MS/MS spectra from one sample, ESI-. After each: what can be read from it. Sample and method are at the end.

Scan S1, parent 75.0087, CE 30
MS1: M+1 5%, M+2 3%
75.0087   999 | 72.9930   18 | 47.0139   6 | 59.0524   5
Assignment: C2H3O3-; most likely C2H4O3 as [M-H]-. No structure assigned. Observed at 362 s.

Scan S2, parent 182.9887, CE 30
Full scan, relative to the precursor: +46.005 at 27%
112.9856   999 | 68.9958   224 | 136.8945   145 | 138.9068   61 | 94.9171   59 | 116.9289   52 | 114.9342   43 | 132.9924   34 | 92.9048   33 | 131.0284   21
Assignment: Likely inorganic or metal-containing ion. Observed at 362 s.

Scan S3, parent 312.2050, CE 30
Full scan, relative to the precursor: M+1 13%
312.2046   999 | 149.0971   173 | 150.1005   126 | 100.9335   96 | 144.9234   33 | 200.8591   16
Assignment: Best ion formula, uncertain: C21H27O2-. The selected precursor is its M+1 isotope peak. Observed at 363 s.

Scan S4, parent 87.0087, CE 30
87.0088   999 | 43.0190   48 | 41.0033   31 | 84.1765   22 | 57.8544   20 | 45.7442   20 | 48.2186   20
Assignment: The ion is C3H3O3-. Observed at 363 s.

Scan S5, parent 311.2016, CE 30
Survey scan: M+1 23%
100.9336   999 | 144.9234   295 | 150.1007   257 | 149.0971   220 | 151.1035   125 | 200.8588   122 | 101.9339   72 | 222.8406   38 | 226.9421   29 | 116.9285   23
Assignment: The ion is C21H27O2-. This scan alone may not settle the call. Much of the strong signal is not assigned to this ion. Observed at 363 s.

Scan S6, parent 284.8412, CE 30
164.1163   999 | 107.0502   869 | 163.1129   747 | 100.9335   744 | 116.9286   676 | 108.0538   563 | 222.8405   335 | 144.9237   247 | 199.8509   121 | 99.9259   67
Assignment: Likely inorganic or metal-containing ion. This scan alone may not settle the call. The spectrum may be mixed. Observed at 364 s.

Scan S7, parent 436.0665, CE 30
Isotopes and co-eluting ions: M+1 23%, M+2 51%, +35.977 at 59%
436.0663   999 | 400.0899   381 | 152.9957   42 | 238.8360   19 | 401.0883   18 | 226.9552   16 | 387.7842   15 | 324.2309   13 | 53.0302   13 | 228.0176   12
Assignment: Losses from the precursor: HCl to 400.0899. Observed at 364 s.

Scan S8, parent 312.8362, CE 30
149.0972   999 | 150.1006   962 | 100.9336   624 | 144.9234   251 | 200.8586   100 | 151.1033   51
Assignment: Likely inorganic or metal-containing ion. This scan alone may not settle the call. The spectrum may be mixed. Observed at 364 s.

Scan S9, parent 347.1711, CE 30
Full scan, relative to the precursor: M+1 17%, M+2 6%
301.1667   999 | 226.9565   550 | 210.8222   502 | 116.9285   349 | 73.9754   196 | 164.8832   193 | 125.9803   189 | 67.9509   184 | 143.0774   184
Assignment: The ion is C16H27O8-. Much of the strong signal is not assigned to this ion. Observed at 365 s.

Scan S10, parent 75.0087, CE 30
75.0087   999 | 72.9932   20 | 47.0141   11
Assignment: The ion is C2H3O3-. This scan alone may not settle the call. Observed at 366 s.

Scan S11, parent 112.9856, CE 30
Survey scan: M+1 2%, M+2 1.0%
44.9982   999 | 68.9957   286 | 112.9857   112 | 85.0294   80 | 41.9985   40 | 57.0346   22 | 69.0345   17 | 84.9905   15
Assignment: The ion is C2F3O2-. Much of the strong signal is not assigned to this ion. Observed at 368 s.

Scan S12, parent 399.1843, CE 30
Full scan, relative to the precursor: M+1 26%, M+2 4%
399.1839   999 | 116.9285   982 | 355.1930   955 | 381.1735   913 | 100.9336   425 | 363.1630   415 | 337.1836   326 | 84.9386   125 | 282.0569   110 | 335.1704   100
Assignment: Losses from the precursor: H2O to 381.1735, 2 H2O to 363.1630. Observed at 369 s.

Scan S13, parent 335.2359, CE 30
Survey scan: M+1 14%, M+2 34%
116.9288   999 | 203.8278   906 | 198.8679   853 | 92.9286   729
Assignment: Best ion formula, uncertain: C18H36ClO3-. This scan alone may not settle the call. Much of the strong signal is not assigned to this ion. Observed at 369 s.

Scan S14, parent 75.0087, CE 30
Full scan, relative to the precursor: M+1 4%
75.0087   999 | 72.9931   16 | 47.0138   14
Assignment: The ion is C2H3O3-. This scan alone may not settle the call. Observed at 370 s.

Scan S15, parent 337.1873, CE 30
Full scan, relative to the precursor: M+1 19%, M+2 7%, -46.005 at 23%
291.1819   999 "C14H27O6- (CH2O2 lost)" | 74.0248   525 | 233.1039   186 "C10H17O6- (C5H12O2 lost)" | 104.9105   135
Assignment: Best ion formula, uncertain: C15H29O8-. Observed at 373 s.

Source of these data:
Sample origin: Lacticaseibacillus casei
Acquired on: Thermo Orbitrap Exploris 120
Study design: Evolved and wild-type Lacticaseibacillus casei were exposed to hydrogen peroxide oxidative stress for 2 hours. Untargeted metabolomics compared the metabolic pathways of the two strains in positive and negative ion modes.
Run details: time: 2 hours; dose: 1.5 mM; material: bacterial cells; method: negative ion mode, reversed phase; genotype: evolved strain; medium: MRS; treatment: hydrogen peroxide oxidative stress
Project: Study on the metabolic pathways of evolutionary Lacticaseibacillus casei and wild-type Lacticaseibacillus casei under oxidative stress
